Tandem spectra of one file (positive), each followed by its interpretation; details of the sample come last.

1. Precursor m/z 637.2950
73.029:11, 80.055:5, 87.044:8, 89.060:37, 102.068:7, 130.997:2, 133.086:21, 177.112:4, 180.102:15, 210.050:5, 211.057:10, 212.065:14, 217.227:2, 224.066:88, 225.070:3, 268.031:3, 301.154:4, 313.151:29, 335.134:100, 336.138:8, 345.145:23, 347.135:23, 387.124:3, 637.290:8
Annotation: By mass alone: 89.060 C4H9O2+, 87.044 C4H7O2+, 73.029 C3H5O2+. Possible markers: 89.060 (polyethylene glycol unit). RT 5.0 min.

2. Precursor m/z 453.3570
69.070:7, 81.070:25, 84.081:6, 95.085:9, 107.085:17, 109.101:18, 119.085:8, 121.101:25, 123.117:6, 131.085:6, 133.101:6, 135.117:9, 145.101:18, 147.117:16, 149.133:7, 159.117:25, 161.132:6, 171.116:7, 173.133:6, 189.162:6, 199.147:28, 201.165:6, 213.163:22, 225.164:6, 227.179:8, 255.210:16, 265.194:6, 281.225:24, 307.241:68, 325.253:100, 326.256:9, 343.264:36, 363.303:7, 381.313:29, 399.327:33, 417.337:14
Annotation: Ion formula C27H49O5+; adduct and structure open. RT 5.1 min.

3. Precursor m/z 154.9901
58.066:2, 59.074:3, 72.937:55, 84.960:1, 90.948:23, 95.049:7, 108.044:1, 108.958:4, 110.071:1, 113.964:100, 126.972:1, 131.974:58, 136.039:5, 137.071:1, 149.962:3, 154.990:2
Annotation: Reads as inorganic or metal-containing ion. Confidence 0.80. RT 4.9 min.

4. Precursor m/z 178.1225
58.066:26 "C3H8N+", 59.074:2, 73.029:2, 88.022:12, 91.054:11 "C7H7+", 119.049:49 "C8H7O+", 120.053:3, 137.964:2, 149.024:13, 150.027:3, 155.975:16, 178.123:100 "precursor"
Annotation: Ion formula C11H16NO+; adduct and structure open. This scan alone may not settle the call. Confidence 0.98. RT 4.9 min.
Ranked candidates for C11H16NO [M]+: trimethyl(phenacyl)azanium, C[N+](C)(C)CC(=O)c1ccccc1 (20%) | (3-formylphenyl)methyl-trimethylazanium, C[N+](C)(C)Cc1cccc(C=O)c1 (16%) | (2-formylphenyl)methyl-trimethylazanium, C[N+](C)(C)Cc1ccccc1C=O (15%) | (4-formylphenyl)methyl-trimethylazanium, C[N+](C)(C)Cc1ccc(C=O)cc1 (3%) | something else (46%)

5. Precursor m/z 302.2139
55.055:6 "C4H7+", 57.070:4, 67.055:18 "C5H7+", 69.070:17 "C5H9+", 79.054:3, 81.070:43 "C6H9+", 83.086:18 "C6H11+", 85.065:4, 91.054:6 "C7H7+", 93.070:9 "C7H9+", 95.086:43 "C7H11+", 97.101:13 "C7H13+", 105.070:6 "C8H9+", 107.085:13 "C8H11+", 109.101:42 "C8H13+", 111.117:4, 119.085:15 "C9H11+", 121.101:7 "C9H13+", 123.080:7 "C8H11O+", 123.117:15 "C9H15+", 124.076:5 "C7H10NO+", 133.101:22 "C10H13+", 135.117:5 "C10H15+", 137.096:7 "C9H13O+", 147.117:11 "C11H15+", 149.133:7 "C11H17+", 151.112:6 "C10H15O+", 161.132:7 "C12H17+", 163.148:10 "C12H19+", 165.164:100 "C12H21+", 166.167:8, 180.102:22, 189.164:66 "C14H21+", 190.167:5, 207.174:38 "C14H23O+", 285.188:16 "C16H29O2S+"
Annotation: Ion formula probably C16H32NO2S+. This scan alone may not settle the call. Confidence 0.77. RT 5.1 min.

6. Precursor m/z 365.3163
67.055:4 "C5H7+", 72.081:45 "C4H10N+", 81.070:6 "C6H9+", 86.096:4 "C5H12N+", 93.070:5 "C7H9+", 95.086:5 "C7H11+", 107.085:4 "C8H11+", 119.085:3 "C9H11+", 127.087:3 "C6H11N2O+", 264.750:4, 328.732:4, 348.290:38 "C22H38NO2+", 365.317:100 "precursor"
Annotation: Tentatively the lipid FA 18:3;O amide of putrescine (C22H40N2O2, [M+H]+). Confidence 0.80. RT 5.2 min.

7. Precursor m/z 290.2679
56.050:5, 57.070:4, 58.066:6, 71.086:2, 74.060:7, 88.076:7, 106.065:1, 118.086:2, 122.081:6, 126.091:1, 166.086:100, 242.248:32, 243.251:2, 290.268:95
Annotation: Ion formula probably C16H36NO3+. RT 5.0 min.

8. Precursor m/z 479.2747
57.034:1, 73.029:5 "C3H5O2+", 81.070:4, 85.028:1, 93.070:1, 95.086:1, 106.029:2, 107.085:1, 115.039:1, 118.065:2, 123.055:100 "C6H7N2O+", 124.059:2, 133.050:2, 133.101:1, 146.060:1, 162.055:5 "C9H8NO2+", 207.077:1, 255.098:2, 258.220:3, 284.201:2, 286.216:10 "C19H28NO+", 287.216:1, 301.226:2, 302.211:13 "C19H28NO2+", 304.225:8, 312.195:1, 329.221:2, 330.205:11 "C20H28NO3+", 331.208:2, 332.220:1, 334.251:1, 347.233:17 "C20H31N2O3+", 418.000:1, 434.250:1, 462.896:1
Annotation: Ion formula probably C25H39N2O7+. Confidence 0.59. RT 5.0 min.

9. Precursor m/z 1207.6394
146.058:8 "C7H9NNaO+", 184.073:1, 188.068:3, 190.084:3, 202.084:68, 203.087:3, 281.162:4, 311.134:1, 313.151:100, 314.155:8, 325.152:35, 326.155:3, 490.229:2, 615.315:20, 616.319:4
Annotation: Ion formula probably C66H88N8NaO12+. Confidence 0.58. RT 5.0 min.
Ranked candidates for C33H44N4O6 [2M+Na]+: Urobilinogen, CCC1=C(C)C(Cc2[nH]c(Cc3[nH]c(CC4NC(=O)C(C)=C4CC)c(C)c3CCC(=O)O)c(CCC(=O)O)c2C)NC1=O (30%) | something else (70%)

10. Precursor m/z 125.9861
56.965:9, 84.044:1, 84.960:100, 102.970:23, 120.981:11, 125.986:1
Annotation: Likely calcium adduct ion: CaC3H4NO2+. Confidence 0.65. RT 4.9 min.

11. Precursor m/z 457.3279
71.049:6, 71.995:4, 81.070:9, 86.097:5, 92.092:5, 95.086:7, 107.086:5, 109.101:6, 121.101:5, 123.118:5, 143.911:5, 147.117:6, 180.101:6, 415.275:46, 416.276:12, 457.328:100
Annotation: By mass alone: 147.117 C11H15+, 123.118 C9H15+, 121.101 C9H13+, 109.101 C8H13+, 107.086 C8H11+, 95.086 C7H11+, 86.097 C5H12N+, 81.070 C6H9+, 71.049 C4H7O+. RT 5.4 min.

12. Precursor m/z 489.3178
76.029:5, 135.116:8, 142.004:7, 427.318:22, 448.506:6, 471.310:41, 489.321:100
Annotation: Ion formula probably C27H46NaO6+. RT 5.2 min.

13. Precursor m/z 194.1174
58.066:16 "C3H8N+", 89.060:5, 107.049:2 "C7H7O+", 133.086:1, 135.044:54 "C8H7O2+", 136.047:1, 154.050:1, 170.973:1, 194.118:100 "precursor"
Annotation: Tentatively (4-carboxyphenyl)methyl-trimethylazanium, C[N+](C)(C)Cc1ccc(C(=O)O)cc1 (C11H16NO2, [M]+). Confidence 0.58. RT 4.9 min.
Ranked candidates for C11H16NO2 [M]+: (4-carboxyphenyl)methyl-trimethylazanium, C[N+](C)(C)Cc1ccc(C(=O)O)cc1 (58%) | (3-carboxyphenyl)methyl-trimethylazanium, C[N+](C)(C)Cc1cccc(C(=O)O)c1 (6%) | something else (36%)

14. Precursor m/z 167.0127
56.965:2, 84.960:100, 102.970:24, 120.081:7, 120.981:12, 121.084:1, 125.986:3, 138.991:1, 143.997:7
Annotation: Reads as inorganic or metal-containing ion. Confidence 0.80. RT 5.2 min.

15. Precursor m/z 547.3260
124.076:10 "C7H10NO+", 134.096:10 "C9H12N+", 150.092:2, 180.102:100 "C10H14NO2+", 181.105:9, 243.149:2, 255.149:3, 257.165:27 "C16H21N2O+", 258.168:2, 272.152:1, 297.159:8 "C18H21N2O2+", 298.166:5, 299.174:4, 303.170:38 "C17H23N2O3+", 304.173:5, 422.245:8 "C25H32N3O3+"
Annotation: Ion formula probably C32H43N4O4+. Confidence 0.58. RT 5.0 min.

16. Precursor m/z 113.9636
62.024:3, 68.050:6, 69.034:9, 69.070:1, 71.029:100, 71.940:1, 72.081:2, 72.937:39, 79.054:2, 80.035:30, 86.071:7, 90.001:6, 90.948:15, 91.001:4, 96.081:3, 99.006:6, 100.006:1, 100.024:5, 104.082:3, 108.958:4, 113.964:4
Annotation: No confident match or formula. RT 5.3 min.

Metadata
Sample origin: Homo sapiens
MS platform: Q Exactive
Preparation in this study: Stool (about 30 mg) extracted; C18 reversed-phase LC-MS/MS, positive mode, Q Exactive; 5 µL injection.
Material: feces
Method: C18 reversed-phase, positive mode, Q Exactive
Clinical group: inflammatory bowel disease
Dataset: SEED - Hyperbaric
